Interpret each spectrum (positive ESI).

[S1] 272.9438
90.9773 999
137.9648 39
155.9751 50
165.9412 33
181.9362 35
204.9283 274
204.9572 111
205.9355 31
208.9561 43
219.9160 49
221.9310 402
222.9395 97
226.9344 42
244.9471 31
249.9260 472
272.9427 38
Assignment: Reads as inorganic or metal-containing ion. Confidence 0.80. Retention 1.1 min.

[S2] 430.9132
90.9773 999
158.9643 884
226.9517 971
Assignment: Likely salt cluster ion: C6H6O12Na7+. Confidence 0.84. Retention 1.1 min.

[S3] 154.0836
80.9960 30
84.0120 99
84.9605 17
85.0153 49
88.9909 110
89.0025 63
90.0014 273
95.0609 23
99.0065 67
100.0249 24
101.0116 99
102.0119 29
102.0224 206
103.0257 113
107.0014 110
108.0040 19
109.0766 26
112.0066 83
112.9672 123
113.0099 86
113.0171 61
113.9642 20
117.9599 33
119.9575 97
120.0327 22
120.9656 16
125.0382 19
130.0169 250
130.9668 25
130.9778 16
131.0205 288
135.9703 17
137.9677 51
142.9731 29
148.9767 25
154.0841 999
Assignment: No formula scored well. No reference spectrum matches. Retention 1.1 min.

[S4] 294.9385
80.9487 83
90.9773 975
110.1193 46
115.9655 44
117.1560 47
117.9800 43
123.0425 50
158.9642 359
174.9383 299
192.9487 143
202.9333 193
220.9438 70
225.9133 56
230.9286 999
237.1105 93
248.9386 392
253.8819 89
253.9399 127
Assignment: Reads as inorganic or metal-containing ion. Confidence 0.80. Retention 1.1 min.

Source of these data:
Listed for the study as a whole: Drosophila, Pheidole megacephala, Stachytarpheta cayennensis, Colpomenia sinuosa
Instrument: Q Exactive
Material: insect
Latitude and longitude as deposited: 21.64 N, 158.07 W
Method: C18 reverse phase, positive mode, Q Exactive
Extract: methanol-water (4:1)
Dataset: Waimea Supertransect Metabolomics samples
